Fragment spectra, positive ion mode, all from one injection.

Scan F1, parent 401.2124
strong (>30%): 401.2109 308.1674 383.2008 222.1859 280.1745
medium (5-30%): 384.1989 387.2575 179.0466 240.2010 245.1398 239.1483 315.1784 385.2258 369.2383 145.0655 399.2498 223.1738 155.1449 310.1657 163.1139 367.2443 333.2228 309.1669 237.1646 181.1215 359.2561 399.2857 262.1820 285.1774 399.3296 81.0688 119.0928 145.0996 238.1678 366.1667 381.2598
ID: Likely formula C19H32N2O5S ([M+H]+, ion C19H33N2O5S+). A better scan would help confirm this. It comes off at 5.5 min.
Assigned peaks: 145.0655: C10H9O+; 145.0996: C6H13N2O2+; 155.1449: C10H19O+; 163.1139: C11H15O+; 179.0466: C8H7N2O3+; 222.1859: C14H24NO+; 238.1678: C10H24NO5+; 239.1483: C14H23OS+; 262.1820: C16H24NO2+; 280.1745: C16H26NOS+; 309.1669: C16H25N2O2S+; 310.1657: C16H24NO5+; 315.1784: C15H27N2O3S+; 369.2383: C19H33N2O5+; 383.2008: C19H31N2O4S+; 401.2109: precursor

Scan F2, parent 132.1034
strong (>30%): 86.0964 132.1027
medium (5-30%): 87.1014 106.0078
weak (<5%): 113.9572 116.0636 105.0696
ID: Likely formula C6H13NO2 ([M+H]+, ion C6H14NO2+). A better scan would help confirm this. It comes off at 5.5 min.
Ranked candidates for C6H13NO2 [M+H]+: 0.27 Isoleucine, CCC(C)C(N)C(=O)O; 0.04 Leucine, CC(C)CC(N)C(=O)O; 0.69 not listed
Assigned peaks: 86.0964: C5H12N+; 132.1027: precursor

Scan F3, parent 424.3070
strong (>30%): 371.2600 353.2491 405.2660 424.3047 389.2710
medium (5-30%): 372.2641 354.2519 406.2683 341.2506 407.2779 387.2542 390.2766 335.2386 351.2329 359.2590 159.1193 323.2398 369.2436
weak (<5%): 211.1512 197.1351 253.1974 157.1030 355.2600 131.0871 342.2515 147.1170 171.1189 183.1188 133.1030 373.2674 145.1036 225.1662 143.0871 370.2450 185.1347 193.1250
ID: Likely formula C24H38O5 ([M+NH4]+, ion C24H42NO5+). Likely class: Steroids and steroid derivatives. It comes off at 5.5 min.
Ranked candidates for C24H38O5 [M+NH4]+: 0.12 3beta,7alpha,12alpha-Trihydroxychol-5-en-24-oic Acid, CC(CCC(=O)O)C1CCC2C3C(O)C=C4CC(O)CCC4(C)C3CC(O)C12C; 0.88 not listed
Assigned peaks: 157.1030: C12H13+; 159.1193: C12H15+; 197.1351: C15H17+; 211.1512: C16H19+; 323.2398: C23H31O+; 335.2386: C24H31O+; 341.2506: C23H33O2+; 353.2491: C24H33O2+; 359.2590: C23H35O3+; 371.2600: C24H35O3+; 389.2710: C24H37O4+; 424.3047: precursor

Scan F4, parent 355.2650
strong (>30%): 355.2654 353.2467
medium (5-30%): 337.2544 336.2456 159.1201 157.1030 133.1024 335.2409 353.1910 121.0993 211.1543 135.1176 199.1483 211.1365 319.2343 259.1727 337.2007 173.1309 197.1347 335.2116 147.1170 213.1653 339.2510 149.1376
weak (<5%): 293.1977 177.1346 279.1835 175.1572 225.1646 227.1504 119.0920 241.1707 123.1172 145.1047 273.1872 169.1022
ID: Ion formula C24H35O2+; adduct and structure open. Possibly formed in the source. It comes off at 5.6 min.

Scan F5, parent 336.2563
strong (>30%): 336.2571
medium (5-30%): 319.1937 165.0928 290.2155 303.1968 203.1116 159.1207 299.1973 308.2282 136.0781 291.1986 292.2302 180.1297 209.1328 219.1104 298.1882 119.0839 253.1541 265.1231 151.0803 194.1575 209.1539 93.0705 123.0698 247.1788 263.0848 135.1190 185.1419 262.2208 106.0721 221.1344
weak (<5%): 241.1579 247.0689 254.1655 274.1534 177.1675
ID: Ion formula probably C20H34NO3+. A better scan would help confirm this. It comes off at 5.6 min.

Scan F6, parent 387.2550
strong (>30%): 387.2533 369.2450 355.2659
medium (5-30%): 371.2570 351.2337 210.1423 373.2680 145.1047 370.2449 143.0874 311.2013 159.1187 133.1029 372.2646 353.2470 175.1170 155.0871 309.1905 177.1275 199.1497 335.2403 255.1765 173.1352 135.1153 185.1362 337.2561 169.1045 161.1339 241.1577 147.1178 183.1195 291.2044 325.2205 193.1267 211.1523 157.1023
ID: Ion formula probably C24H35O4+. Likely class: Steroids and steroid derivatives. It comes off at 5.8 min.
Assigned peaks: 133.1029: C10H13+; 143.0874: C11H11+; 147.1178: C11H15+; 155.0871: C12H11+; 157.1023: C12H13+; 159.1187: C12H15+; 161.1339: C12H17+; 173.1352: C13H17+; 177.1275: C12H17O+; 183.1195: C14H15+; 199.1497: C15H19+; 255.1765: C18H23O+; 311.2013: C21H27O2+; 325.2205: C22H29O2+; 351.2337: C24H31O2+; 369.2450: C24H33O3+; 387.2533: precursor

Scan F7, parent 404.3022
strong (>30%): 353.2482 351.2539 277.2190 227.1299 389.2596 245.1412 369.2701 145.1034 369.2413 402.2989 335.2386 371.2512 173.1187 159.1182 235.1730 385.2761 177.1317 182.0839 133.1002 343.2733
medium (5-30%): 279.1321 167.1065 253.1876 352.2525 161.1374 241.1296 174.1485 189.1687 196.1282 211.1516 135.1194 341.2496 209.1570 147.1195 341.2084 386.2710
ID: Ion formula probably C21H42NO6+. Another ion of the same compound would help confirm this. It comes off at 5.8 min.

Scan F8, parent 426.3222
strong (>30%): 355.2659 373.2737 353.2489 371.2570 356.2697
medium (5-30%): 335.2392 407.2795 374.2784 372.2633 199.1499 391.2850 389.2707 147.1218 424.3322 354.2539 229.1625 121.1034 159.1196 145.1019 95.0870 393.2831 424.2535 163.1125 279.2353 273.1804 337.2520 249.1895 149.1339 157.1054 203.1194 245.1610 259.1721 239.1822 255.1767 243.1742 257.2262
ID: Likely cholic acid, CC(CCC(=O)O)C1CCC2C3C(O)CC4CC(O)CCC4(C)C3CC(O)C12C or a close isomer (C24H40O5, [M+NH4]+). It comes off at 5.8 min.

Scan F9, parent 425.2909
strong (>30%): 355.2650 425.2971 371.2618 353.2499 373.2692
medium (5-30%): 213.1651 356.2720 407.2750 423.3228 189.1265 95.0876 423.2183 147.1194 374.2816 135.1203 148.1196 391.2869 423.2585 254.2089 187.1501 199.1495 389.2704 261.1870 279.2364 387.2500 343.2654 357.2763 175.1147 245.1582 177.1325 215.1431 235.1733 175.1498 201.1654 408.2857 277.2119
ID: Ion formula C24H41O6+; adduct and structure open. It comes off at 5.9 min.

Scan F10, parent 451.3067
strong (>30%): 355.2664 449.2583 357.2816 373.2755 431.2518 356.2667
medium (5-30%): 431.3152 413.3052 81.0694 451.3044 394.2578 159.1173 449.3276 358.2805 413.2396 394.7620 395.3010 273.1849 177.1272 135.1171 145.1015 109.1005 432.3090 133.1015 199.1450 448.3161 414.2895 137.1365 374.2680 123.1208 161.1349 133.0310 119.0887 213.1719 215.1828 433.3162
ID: Ion formula probably C26H43O6+. It comes off at 5.9 min.

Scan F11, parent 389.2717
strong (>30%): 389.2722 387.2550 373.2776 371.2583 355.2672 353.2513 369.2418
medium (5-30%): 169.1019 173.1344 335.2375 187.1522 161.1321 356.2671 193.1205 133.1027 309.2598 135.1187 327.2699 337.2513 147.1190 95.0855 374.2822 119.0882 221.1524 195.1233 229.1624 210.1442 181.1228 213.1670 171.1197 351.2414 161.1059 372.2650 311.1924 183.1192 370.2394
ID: Ion formula probably C24H37O4+. It comes off at 5.9 min.

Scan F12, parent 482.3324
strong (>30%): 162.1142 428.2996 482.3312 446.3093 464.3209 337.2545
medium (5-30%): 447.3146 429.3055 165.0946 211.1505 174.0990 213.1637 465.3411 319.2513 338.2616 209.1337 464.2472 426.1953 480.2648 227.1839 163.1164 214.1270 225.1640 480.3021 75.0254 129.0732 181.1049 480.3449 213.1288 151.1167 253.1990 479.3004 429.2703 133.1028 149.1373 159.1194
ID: Tentatively CSCCNC(=O)CCC(C)C1CCC2C3C(O)CC4CC(O)CCC4(C)C3CC(O)C12C or a related isomer (C27H47NO4S, [M+H]+). Likely class: Steroids and steroid derivatives. A better scan would help confirm this. It comes off at 6.0 min.
Ranked candidates for C27H47NO4S [M+H]+: 0.37 CSCCNC(=O)CCC(C)C1CCC2C3C(O)CC4CC(O)CCC4(C)C3CC(O)C12C; 0.11 CSCCNC(=O)CCC(C)C1CCC2C3C(O)C(O)C4CC(O)CCC4(C)C3CCC12C; 0.52 not listed
Assigned peaks: 75.0254: C3H7S+; 129.0732: C7H13S+; 133.1028: C10H13+; 159.1194: C12H15+; 162.1142: C7H16NO3+; 165.0946: C7H17O2S+; 181.1049: C11H17S+; 209.1337: C16H17+; 211.1505: C16H19+; 213.1288: C15H17O+; 213.1637: C16H21+; 214.1270: C11H20NOS+; 225.1640: C17H21+; 227.1839: C14H27S+; 337.2545: C24H33O+; 428.2996: C27H42NOS+; 446.3093: C27H44NO2S+; 464.3209: C27H46NO3S+; 482.3312: precursor

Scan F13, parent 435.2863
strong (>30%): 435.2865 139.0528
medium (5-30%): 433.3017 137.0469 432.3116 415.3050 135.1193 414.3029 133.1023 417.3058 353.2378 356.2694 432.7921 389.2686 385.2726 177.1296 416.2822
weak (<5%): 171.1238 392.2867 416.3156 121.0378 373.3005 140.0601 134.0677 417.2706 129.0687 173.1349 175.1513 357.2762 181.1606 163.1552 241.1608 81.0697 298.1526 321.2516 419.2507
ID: Low-mass fragments fit 163.1552 C6H19N4O+, 135.1193 C10H15+, 133.1023 C10H13+. No formula scored well. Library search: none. It comes off at 6.0 min.

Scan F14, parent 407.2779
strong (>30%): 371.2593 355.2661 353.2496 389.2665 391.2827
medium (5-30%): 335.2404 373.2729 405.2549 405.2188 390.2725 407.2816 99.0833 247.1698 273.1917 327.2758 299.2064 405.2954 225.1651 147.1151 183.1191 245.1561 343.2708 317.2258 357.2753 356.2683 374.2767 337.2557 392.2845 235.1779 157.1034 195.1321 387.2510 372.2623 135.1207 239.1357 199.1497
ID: Ion formula C24H39O5+; adduct and structure open. A better scan would help confirm this. It comes off at 6.0 min.

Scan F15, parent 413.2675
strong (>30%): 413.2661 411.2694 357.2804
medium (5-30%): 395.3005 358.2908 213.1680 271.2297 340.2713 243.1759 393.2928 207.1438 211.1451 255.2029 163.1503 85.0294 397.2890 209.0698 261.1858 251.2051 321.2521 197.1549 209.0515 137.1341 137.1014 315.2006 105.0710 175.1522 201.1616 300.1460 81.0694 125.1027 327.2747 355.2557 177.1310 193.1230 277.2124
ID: Ion formula C24H38NaO4+; adduct and structure open. A better scan would help confirm this. It comes off at 6.0 min.

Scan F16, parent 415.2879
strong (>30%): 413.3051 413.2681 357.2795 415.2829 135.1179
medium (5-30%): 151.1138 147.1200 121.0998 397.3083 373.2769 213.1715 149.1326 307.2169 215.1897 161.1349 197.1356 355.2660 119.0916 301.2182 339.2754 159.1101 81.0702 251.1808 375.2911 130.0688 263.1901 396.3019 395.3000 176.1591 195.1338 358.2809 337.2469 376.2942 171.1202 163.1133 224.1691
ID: Ion formula probably C24H40NaO4+. A better scan would help confirm this. It comes off at 6.1 min.

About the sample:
Sample origin: Mus musculus
Instrument: maXis
Preparation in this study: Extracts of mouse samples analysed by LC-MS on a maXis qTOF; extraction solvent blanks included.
Genotype: Cd8a knockout
Model: MUP-uPA
Data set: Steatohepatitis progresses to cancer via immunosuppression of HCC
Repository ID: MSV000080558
